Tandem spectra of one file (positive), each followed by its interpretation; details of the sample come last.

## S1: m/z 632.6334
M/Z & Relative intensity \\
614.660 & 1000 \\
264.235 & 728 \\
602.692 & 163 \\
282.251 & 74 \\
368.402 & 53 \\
The ion is C42H82NO2+. This scan alone may not settle the call. Much of the strong signal is not assigned to this ion. It comes off at 62.2 min.

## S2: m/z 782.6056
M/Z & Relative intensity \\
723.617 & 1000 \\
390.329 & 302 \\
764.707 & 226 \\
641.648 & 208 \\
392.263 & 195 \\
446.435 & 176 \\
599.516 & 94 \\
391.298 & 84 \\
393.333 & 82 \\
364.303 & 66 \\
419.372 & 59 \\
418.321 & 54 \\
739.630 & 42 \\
Ion formula probably C45H85NO7P+. It comes off at 60.6 min.

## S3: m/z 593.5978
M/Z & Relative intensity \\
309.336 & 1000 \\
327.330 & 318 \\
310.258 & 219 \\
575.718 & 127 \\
Ion formula probably C38H77N2O2+. This scan alone may not settle the call. Much of the strong signal is not assigned to this ion. It comes off at 61.5 min.

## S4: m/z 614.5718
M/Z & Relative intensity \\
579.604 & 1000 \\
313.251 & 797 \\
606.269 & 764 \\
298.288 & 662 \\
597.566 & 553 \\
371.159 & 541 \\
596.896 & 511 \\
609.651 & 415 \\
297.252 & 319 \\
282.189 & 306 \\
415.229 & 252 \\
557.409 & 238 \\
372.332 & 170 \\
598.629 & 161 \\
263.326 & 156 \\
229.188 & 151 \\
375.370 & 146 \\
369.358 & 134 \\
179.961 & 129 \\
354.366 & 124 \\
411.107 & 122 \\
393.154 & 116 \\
Ion formula probably C37H76NO5+. Much of the strong signal is not assigned to this ion. It comes off at 62.0 min.

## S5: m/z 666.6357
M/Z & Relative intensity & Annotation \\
648.628 & 1000 & C42H82NO3+ \\
300.290 & 839 & C18H38NO2+ \\
282.279 & 830 & C18H36NO+ \\
264.268 & 600 & C18H34N+ \\
318.300 & 269 & C18H40NO3+ \\
630.617 & 251 & C42H80NO2+ \\
265.252 & 195 & C18H33O+ \\
311.294 & 148 & C20H39O2+ \\
349.346 & 81 & C24H45O+ \\
252.268 & 66 & C17H34N+ \\
95.086 & 54 & C7H11+ \\
97.101 & 54 & C7H13+ \\
309.279 & 52 & C20H37O2+ \\
109.101 & 48 & C8H13+ \\
666.637 & 43 & C42H84NO4+ precursor \\
A weak lead: Cer 42:1;O3, C42H83NO4, [M+H]+. Estimated probability 0.58. It comes off at 61.4 min.

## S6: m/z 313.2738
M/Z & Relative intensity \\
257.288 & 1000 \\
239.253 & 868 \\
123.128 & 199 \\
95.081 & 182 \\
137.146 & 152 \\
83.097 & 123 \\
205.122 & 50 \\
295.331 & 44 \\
The ion is C19H37O3+. This scan alone may not settle the call. Much of the strong signal is not assigned to this ion. It comes off at 61.8 min.

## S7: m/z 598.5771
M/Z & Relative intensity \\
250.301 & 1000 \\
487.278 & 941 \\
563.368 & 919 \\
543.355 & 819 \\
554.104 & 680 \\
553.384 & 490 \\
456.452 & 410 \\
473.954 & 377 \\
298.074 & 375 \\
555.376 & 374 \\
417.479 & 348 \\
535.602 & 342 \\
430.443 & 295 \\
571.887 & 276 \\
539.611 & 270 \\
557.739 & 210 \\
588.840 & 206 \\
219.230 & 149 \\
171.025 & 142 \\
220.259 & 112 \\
Ion formula probably C37H76NO4+. This scan alone may not settle the call. Much of the strong signal is not assigned to this ion. It comes off at 62.2 min.

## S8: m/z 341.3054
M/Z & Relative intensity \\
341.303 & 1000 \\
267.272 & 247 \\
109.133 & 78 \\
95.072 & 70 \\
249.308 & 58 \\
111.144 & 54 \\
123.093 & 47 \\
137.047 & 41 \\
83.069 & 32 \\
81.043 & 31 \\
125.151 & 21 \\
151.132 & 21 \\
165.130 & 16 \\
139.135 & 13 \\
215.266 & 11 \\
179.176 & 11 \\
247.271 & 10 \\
The ion is C21H41O3+. This scan alone may not settle the call. It comes off at 62.1 min.

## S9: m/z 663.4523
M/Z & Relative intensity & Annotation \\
551.327 & 1000 & C34H48O4P+ \\
495.265 & 659 & C30H40O4P+ \\
607.389 & 500 & C38H56O4P+ \\
663.454 & 90 & C42H64O4P+ precursor \\
439.203 & 40 & C26H32O4P+ \\
[M+H]+ of C42H63O4P, probably Tris(2,4-di-tert-butylphenyl)phosphate, CC(C)(C)c1ccc(OP(=O)(Oc2ccc(C(C)(C)C)cc2C(C)(C)C)Oc2ccc(C(C)(C)C)cc2C(C)(C)C)c(C(C)(C)C)c1. Class: Organic phosphoric acids and derivatives. Estimated probability 0.80. It comes off at 61.3 min.
Possible structures for C42H63O4P [M+H]+ (probability): Tris(2,4-di-tert-butylphenyl)phosphate, CC(C)(C)c1ccc(OP(=O)(Oc2ccc(C(C)(C)C)cc2C(C)(C)C)Oc2ccc(C(C)(C)C)cc2C(C)(C)C)c(C(C)(C)C)c1: 80% | tris(3,5-ditert-butylphenyl) phosphate, CC(C)(C)c1cc(OP(=O)(Oc2cc(C(C)(C)C)cc(C(C)(C)C)c2)Oc2cc(C(C)(C)C)cc(C(C)(C)C)c2)cc(C(C)(C)C)c1: 4% | not listed: 16%

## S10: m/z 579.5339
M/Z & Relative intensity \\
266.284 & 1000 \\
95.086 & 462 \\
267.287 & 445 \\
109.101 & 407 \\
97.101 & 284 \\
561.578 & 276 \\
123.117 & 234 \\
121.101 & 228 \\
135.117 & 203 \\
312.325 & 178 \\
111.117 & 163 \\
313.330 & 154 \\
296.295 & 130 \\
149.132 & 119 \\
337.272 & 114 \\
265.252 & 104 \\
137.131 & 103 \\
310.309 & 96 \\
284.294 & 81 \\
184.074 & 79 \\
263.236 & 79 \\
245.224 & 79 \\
Ion formula probably C37H71O4+. This scan alone may not settle the call. It comes off at 60.5 min.

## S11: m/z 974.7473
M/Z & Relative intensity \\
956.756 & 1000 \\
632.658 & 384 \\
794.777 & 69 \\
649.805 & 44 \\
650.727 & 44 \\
The ion is C54H104NO13+. This scan alone may not settle the call. Much of the strong signal is not assigned to this ion. It comes off at 60.9 min.

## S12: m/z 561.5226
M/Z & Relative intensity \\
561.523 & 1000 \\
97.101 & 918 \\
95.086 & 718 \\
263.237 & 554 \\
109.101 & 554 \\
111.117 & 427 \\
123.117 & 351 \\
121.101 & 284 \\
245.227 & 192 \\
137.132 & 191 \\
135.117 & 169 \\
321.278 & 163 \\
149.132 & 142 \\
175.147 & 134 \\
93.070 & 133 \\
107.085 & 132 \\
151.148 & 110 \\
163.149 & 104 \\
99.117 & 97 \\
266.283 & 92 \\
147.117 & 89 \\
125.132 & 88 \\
Ranked ion formulas (unconfirmed): C37H69O3+ 0.83. Under C37H69O3+: peaks explained: 321.278 C21H37O2+, 263.237 C18H31O+, 245.227 C18H29+, 175.147 C13H19+, 163.149 C12H19+, 151.148 C11H19+, 149.132 C11H17+, 147.117 C11H15+, 137.132 C10H17+, 135.117 C10H15+, 125.132 C9H17+, 123.117 C9H15+, 121.101 C9H13+, 111.117 C8H15+, 109.101 C8H13+, 107.085 C8H11+, 99.117 C7H15+, 97.101 C7H13+, 95.086 C7H11+, 93.070 C7H9+. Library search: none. It comes off at 60.5 min.

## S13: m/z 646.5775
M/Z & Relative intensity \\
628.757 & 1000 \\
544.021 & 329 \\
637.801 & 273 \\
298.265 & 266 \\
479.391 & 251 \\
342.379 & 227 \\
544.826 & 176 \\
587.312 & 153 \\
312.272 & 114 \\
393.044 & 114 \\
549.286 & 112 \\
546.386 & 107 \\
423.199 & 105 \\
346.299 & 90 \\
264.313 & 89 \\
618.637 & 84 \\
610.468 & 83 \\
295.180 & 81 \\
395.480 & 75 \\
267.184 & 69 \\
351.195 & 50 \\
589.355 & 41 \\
Ion formula probably C41H76NO4+. Another ion of the same compound would help confirm this. It comes off at 61.7 min.

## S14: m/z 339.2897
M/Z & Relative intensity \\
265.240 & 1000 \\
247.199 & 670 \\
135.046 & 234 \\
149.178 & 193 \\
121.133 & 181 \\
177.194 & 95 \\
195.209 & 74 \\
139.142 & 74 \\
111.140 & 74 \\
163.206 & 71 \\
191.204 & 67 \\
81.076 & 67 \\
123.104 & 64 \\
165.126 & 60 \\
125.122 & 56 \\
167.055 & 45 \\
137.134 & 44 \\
The ion is C21H39O3+. This scan alone may not settle the call. It comes off at 62.0 min.

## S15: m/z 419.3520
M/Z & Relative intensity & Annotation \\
107.049 & 1000 & C7H7O+ \\
322.347 & 269 &  \\
149.023 & 263 &  \\
419.353 & 97 & C27H47O3+ precursor \\
321.333 & 88 &  \\
95.086 & 40 & C7H11+ \\
Ion formula probably C27H47O3+. This scan alone may not settle the call. Estimated probability 0.69. It comes off at 60.6 min.

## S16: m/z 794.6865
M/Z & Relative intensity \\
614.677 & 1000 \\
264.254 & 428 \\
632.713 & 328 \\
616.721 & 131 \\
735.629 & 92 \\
The ion is C48H92NO7+. This scan alone may not settle the call. It comes off at 62.2 min.

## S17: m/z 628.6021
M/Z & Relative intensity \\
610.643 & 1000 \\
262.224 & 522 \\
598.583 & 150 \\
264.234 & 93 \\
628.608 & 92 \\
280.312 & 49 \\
The ion is C42H78NO2+. This scan alone may not settle the call. Much of the strong signal is not assigned to this ion. It comes off at 60.7 min.

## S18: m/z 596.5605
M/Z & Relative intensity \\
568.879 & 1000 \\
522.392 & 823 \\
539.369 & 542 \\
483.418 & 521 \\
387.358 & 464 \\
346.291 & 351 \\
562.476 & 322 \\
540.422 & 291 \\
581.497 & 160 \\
Ion formula probably C37H74NO4+. Another ion of the same compound would help confirm this. It comes off at 62.2 min.

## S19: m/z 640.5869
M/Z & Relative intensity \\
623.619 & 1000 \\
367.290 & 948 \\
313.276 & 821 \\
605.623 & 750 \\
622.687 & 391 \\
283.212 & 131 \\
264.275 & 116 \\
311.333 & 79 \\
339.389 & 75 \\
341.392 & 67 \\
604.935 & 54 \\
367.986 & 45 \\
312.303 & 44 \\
Ion formula probably C39H78NO5+. Much of the strong signal is not assigned to this ion. It comes off at 62.1 min.

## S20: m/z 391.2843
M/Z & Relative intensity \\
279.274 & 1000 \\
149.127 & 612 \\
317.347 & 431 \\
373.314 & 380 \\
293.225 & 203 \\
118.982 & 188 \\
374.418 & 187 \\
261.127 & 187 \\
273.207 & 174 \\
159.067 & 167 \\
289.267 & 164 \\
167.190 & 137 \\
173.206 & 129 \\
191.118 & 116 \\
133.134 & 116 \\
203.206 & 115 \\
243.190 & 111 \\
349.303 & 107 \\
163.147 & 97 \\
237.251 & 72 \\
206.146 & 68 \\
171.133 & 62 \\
Ion formula probably C24H39O4+. Much of the strong signal is not assigned to this ion. It comes off at 61.4 min.

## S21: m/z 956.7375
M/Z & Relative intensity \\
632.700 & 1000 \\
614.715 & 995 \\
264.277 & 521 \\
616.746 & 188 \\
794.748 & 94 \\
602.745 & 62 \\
The ion is C54H102NO12+. This scan alone may not settle the call. It comes off at 61.0 min.

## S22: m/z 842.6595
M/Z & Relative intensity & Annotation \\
183.991 & 1000 & C7H5O4P+• \\
783.743 & 86 &  \\
782.629 & 83 &  \\
505.318 & 73 &  \\
799.734 & 72 &  \\
560.625 & 66 &  \\
723.739 & 60 &  \\
503.464 & 56 & C30H63O5+ \\
825.547 & 51 &  \\
551.790 & 47 &  \\
The ion is C48H93NO8P+. This scan alone may not settle the call. Estimated probability 0.91. It comes off at 61.3 min.

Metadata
Sample origin: Homo sapiens
Acquired on: LTQ Orbitrap Velos
Method: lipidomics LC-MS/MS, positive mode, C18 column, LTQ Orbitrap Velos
Material: cultured lung cells, lipid extract
Treatment: pandemic H1N1 influenza virus (Cal04)
Time: 24 h
Strain: Calu-3
Extract: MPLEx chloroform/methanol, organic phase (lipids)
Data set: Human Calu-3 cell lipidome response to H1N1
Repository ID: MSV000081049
